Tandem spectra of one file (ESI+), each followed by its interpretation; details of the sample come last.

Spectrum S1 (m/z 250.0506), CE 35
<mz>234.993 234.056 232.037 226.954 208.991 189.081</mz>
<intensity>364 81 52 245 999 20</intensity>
Likely inorganic or metal-containing ion. A better scan would help confirm this. Observed at 6.3 min.

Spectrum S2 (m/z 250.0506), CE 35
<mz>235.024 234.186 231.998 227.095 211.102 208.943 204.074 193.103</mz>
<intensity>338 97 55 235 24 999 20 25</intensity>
Likely inorganic or metal-containing ion. A better scan would help confirm this. Observed at 6.0 min.

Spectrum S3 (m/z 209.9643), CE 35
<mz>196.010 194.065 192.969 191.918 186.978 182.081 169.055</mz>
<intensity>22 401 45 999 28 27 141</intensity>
Likely inorganic or metal-containing ion. A better scan would help confirm this. Observed at 6.7 min.

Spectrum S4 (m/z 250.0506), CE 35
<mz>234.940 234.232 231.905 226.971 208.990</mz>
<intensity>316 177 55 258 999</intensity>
Likely inorganic or metal-containing ion. A better scan would help confirm this. Observed at 7.0 min.

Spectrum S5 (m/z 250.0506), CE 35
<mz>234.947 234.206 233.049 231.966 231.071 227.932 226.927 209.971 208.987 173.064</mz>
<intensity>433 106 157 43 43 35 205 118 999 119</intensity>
Likely inorganic or metal-containing ion. Observed at 6.8 min.

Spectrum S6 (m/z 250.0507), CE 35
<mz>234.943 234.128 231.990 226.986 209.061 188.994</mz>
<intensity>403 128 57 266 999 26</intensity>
Likely inorganic or metal-containing ion. A better scan would help confirm this. Observed at 6.3 min.

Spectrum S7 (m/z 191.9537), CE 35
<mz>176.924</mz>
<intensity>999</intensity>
Likely inorganic or metal-containing ion. Observed at 6.3 min.

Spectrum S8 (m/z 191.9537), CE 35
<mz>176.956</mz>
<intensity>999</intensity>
Likely inorganic or metal-containing ion. Observed at 5.9 min.

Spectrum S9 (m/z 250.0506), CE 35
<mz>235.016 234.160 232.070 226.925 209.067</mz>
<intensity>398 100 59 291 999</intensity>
Likely inorganic or metal-containing ion. A better scan would help confirm this. Observed at 5.9 min.

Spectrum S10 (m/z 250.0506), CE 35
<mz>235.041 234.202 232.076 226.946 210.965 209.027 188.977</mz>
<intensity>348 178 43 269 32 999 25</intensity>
Likely inorganic or metal-containing ion. A better scan would help confirm this. Observed at 6.6 min.

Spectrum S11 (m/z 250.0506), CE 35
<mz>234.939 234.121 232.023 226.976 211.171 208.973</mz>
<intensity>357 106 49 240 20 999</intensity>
Likely inorganic or metal-containing ion. Observed at 6.0 min.

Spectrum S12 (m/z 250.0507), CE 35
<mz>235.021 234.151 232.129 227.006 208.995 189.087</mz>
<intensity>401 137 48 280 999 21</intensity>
Likely inorganic or metal-containing ion. A better scan would help confirm this. Observed at 6.8 min.

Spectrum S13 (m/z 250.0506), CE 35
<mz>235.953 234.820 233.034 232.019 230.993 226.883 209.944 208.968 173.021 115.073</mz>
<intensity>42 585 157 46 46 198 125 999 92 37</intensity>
Likely inorganic or metal-containing ion. A better scan would help confirm this. Observed at 6.1 min.

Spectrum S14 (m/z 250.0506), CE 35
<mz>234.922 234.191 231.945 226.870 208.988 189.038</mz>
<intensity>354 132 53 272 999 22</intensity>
Likely inorganic or metal-containing ion. Observed at 6.1 min.

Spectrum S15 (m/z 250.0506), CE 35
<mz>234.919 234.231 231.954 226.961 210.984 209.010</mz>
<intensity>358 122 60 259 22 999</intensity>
Likely inorganic or metal-containing ion. A better scan would help confirm this. Observed at 6.5 min.

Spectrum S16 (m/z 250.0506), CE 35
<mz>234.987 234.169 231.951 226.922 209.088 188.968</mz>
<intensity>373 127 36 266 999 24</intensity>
Likely inorganic or metal-containing ion. A better scan would help confirm this. Observed at 6.9 min.

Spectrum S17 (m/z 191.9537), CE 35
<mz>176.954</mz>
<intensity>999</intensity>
Likely inorganic or metal-containing ion. Observed at 6.6 min.

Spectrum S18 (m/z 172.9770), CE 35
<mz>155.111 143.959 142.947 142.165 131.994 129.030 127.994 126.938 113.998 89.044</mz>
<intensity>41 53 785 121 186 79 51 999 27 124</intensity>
Likely inorganic or metal-containing ion. A better scan would help confirm this. Observed at 7.2 min.

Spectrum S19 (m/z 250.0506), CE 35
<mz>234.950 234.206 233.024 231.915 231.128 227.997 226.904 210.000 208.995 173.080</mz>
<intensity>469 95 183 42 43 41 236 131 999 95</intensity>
Likely inorganic or metal-containing ion. A better scan would help confirm this. Observed at 6.3 min.

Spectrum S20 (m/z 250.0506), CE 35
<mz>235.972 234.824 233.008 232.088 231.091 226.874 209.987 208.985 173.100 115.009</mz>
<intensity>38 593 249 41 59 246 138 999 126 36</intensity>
Likely inorganic or metal-containing ion. A better scan would help confirm this. Observed at 6.7 min.

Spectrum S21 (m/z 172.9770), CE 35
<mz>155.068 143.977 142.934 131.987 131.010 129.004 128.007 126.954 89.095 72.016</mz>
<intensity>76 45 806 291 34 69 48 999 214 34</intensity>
Likely inorganic or metal-containing ion. A better scan would help confirm this. Observed at 7.1 min.

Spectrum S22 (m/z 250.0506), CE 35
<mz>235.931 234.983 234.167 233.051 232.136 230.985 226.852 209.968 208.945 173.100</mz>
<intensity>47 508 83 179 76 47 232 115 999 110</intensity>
Likely inorganic or metal-containing ion. A better scan would help confirm this. Observed at 6.9 min.

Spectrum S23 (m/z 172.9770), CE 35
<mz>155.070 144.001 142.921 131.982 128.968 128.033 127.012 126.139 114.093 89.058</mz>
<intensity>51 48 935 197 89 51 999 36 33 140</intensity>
Likely inorganic or metal-containing ion. A better scan would help confirm this. Observed at 7.1 min.

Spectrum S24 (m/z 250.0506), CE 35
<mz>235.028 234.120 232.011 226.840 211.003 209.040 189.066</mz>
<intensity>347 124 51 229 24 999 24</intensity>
Likely inorganic or metal-containing ion. A better scan would help confirm this. Observed at 6.6 min.

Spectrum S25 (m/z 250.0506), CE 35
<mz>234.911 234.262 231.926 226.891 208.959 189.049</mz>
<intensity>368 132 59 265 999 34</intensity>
Likely inorganic or metal-containing ion. Observed at 6.2 min.

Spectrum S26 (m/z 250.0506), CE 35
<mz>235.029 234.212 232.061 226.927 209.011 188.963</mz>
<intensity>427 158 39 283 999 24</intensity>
Likely inorganic or metal-containing ion. A better scan would help confirm this. Observed at 7.0 min.

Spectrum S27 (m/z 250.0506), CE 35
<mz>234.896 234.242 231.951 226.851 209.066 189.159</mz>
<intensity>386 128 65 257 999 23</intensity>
Likely inorganic or metal-containing ion. A better scan would help confirm this. Observed at 6.1 min.

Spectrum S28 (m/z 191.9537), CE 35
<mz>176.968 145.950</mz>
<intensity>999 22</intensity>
Likely inorganic or metal-containing ion. Observed at 6.5 min.

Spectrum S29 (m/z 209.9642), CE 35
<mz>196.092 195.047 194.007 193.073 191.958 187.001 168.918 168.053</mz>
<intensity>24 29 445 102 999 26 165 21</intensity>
Likely inorganic or metal-containing ion. A better scan would help confirm this. Observed at 6.1 min.

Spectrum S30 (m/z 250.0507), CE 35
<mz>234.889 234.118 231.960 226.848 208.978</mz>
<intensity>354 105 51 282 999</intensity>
Likely inorganic or metal-containing ion. Observed at 6.6 min.

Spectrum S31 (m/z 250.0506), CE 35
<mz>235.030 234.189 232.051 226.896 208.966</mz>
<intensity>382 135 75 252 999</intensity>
Likely inorganic or metal-containing ion. Observed at 5.9 min.

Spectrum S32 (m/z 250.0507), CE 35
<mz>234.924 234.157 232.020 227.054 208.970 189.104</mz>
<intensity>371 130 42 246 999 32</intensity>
Likely inorganic or metal-containing ion. A better scan would help confirm this. Observed at 6.9 min.

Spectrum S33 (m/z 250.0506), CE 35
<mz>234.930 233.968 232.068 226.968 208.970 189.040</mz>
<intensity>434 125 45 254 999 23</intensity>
Likely inorganic or metal-containing ion. Observed at 6.7 min.

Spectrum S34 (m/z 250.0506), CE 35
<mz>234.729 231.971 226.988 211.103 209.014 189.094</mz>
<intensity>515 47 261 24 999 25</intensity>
Likely inorganic or metal-containing ion. A better scan would help confirm this. Observed at 6.2 min.

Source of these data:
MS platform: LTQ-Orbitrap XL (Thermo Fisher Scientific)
Sample metadata: blank or medium control
Dataset: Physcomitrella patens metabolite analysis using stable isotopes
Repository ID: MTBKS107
